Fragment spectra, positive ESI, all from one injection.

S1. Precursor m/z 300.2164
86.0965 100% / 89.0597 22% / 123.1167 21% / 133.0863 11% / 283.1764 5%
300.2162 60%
Likely formula C16H29NO4 ([M+H]+, ion C16H30NO4+). Estimated probability 0.79. RT 1.8 min.
Annotated peaks: 86.0965 = C5H12N+; 123.1167 = C9H15+ (loss of C7H15NO4); 300.2162 = C16H30NO4+ (precursor)
Possible structures for C16H29NO4 [M+H]+ (probability): CCN1C(C)(C)CC(OC(=O)CCC(=O)OC)CC1(C)C: 31%; CCN1C(C)(C)CC(OC(=O)CCCC(=O)O)CC1(C)C (in silico): 10%; none of these: 59%

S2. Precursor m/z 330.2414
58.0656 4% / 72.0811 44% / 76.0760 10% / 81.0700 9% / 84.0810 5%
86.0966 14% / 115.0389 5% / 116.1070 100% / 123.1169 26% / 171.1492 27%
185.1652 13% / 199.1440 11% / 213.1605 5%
Low-mass fragments fit 123.1169 C9H15+, 116.1070 C6H14NO+, 86.0966 C5H12N+, 84.0810 C5H10N+, 81.0700 C6H9+, 76.0760 C3H10NO+, 72.0811 C4H10N+. Tentative formulas, best first: C21H32NO2+ 0.15. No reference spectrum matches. RT 1.9 min.

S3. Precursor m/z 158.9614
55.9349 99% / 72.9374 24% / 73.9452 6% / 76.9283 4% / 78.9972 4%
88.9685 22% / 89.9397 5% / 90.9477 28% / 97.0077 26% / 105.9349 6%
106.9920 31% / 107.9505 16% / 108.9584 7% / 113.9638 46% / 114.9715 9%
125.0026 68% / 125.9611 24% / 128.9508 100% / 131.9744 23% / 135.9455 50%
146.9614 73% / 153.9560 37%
Likely inorganic or metal-containing ion. Estimated probability 0.80. RT 1.8 min.

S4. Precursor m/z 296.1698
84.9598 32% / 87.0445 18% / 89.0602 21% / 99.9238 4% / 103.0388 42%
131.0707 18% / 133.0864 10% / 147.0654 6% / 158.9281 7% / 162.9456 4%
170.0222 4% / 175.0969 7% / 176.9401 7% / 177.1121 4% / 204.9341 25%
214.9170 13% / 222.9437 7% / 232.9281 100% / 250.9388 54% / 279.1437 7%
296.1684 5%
Best ion formula, uncertain: C12H26NO7+. Some main peaks are unassigned, so the spectrum may be mixed. RT 1.8 min.

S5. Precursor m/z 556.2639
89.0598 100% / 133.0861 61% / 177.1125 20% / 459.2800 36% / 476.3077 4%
[M+NH4]+ of C20H42O14S; best candidate, uncertain: O=S(=O)(O)OCCOCCOCCOCCOCCOCCOCCOCCOCCOCCO. Estimated probability 0.65. RT 1.8 min.
Annotated peaks: 89.0598 = C4H9O2+; 133.0861 = C6H13O3+; 177.1125 = C8H17O4+; 459.2800 = C20H43O11+ (loss of H3NO3S)
Possible structures for C20H42O14S [M+NH4]+ (probability): O=S(=O)(O)OCCOCCOCCOCCOCCOCCOCCOCCOCCOCCO: 65%; none of these: 35%

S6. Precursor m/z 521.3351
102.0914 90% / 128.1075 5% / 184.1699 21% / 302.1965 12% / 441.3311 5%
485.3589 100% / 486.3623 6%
Mass differences fit HCl to 485.3589. Low-mass fragments fit 102.0914 C5H12NO+. Formula: undetermined. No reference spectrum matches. RT 1.7 min.

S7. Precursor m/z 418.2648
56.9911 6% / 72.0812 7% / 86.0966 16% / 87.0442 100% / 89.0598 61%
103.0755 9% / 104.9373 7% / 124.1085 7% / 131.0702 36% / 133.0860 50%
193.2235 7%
Best ion formula, uncertain: C17H40NO10+. Estimated probability 0.67. RT 1.9 min.
Annotated peaks: 87.0442 = C4H7O2+; 89.0598 = C4H9O2+; 103.0755 = C5H11O2+; 131.0702 = C6H11O3+; 133.0860 = C6H13O3+

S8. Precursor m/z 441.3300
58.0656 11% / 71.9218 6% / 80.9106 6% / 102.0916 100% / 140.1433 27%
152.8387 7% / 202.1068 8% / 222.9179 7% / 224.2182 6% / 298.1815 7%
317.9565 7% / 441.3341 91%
Best ion formula, uncertain: C24H45N2O5+. Estimated probability 0.71. RT 1.8 min.
Annotated peaks: 58.0656 = C3H8N+; 102.0916 = C5H12NO+; 140.1433 = C9H18N+; 202.1068 = C9H16NO4+; 441.3341 = C24H45N2O5+ (precursor)
Possible structures for C24H44N2O5 [M+H]+ (probability): CC1(C)CC(OC(=O)CCCCC(=O)OC2CC(C)(C)N(O)C(C)(C)C2)CC(C)(C)N1 (in silico): 12%; none of these: 88%

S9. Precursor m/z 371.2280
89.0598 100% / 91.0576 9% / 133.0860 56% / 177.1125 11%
Likely Octaethylene glycol, OCCOCCOCCOCCOCCOCCOCCOCCO (C16H34O9, [M+H]+). Estimated probability 0.73. RT 1.8 min.
Annotated peaks: 89.0598 = C4H9O2+; 133.0860 = C6H13O3+; 177.1125 = C8H17O4+ (loss of C8H18O5)
Possible structures for C16H34O9 [M+H]+ (probability): Octaethylene glycol, OCCOCCOCCOCCOCCOCCOCCOCCO: 73%; none of these: 27%

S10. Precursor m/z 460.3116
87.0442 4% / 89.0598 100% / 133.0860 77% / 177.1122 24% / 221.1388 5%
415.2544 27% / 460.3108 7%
[M+NH4]+ of C20H42O10; best candidate, uncertain: PEG-10EO, CCOCCOCCOCCOCCOCCOCCOCCOCCOCCO. Estimated probability 0.55. RT 1.9 min.
Annotated peaks: 87.0442 = C4H7O2+; 89.0598 = C4H9O2+; 133.0860 = C6H13O3+; 177.1122 = C8H17O4+; 221.1388 = C10H21O5+; 415.2544 = C18H39O10+ (loss of C2H7N); 460.3108 = C20H46NO10+ (precursor)
Possible structures for C20H42O10 [M+NH4]+ (probability): PEG-10EO, CCOCCOCCOCCOCCOCCOCCOCCOCCOCCO: 55%; none of these: 45%

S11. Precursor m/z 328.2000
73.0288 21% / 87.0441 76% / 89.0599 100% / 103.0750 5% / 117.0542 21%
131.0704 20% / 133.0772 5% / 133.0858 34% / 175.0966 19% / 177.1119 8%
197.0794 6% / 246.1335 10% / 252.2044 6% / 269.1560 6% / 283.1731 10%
Low-mass fragments fit 117.0542 C5H9O3+, 89.0599 C4H9O2+, 87.0441 C4H7O2+, 73.0288 C3H5O2+. Possible markers: 89.0599 (polyethylene glycol unit). Formula: undetermined. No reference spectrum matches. RT 1.8 min.

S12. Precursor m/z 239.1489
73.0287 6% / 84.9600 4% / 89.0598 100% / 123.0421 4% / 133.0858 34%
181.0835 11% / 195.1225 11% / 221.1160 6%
Likely pentaethylene glycol, OCCOCCOCCOCCOCCO (C10H22O6, [M+H]+). Estimated probability 0.87. RT 1.8 min.
Annotated peaks: 73.0287 = C3H5O2+ (loss of C7H18O4); 89.0598 = C4H9O2+ (loss of C6H14O4); 133.0858 = C6H13O3+ (loss of C4H10O3); 195.1225 = C8H19O5+ (loss of C2H4O)
Possible structures for C10H22O6 [M+H]+ (probability): pentaethylene glycol, OCCOCCOCCOCCOCCO: 87%; none of these: 13%

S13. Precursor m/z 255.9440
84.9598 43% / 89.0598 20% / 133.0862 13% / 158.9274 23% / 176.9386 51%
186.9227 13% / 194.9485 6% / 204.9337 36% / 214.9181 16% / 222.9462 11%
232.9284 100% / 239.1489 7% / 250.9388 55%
Likely inorganic or metal-containing ion. Estimated probability 0.80. RT 1.8 min.

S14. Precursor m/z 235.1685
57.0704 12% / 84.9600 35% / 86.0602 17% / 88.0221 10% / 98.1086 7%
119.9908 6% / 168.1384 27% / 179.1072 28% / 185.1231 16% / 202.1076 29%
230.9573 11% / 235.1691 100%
Best ion formula, uncertain: C15H23O2+. This scan alone may not settle the call. RT 1.9 min.

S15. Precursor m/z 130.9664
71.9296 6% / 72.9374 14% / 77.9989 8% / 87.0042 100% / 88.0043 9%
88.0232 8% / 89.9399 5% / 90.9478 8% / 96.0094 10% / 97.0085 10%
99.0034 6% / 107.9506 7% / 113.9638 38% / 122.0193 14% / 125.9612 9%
Reads as iron adduct ion (FeC2H5NO2+). Estimated probability 0.97. RT 1.8 min.

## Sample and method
Source given for the study: environmental samples
MS platform: Q Exactive
Study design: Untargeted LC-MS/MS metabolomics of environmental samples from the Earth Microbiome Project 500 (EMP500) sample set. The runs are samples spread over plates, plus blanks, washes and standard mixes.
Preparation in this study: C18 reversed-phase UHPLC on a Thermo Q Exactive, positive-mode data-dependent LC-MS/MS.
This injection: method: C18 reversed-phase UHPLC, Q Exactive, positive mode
Title: EMP 500 Metabolomics
Accession: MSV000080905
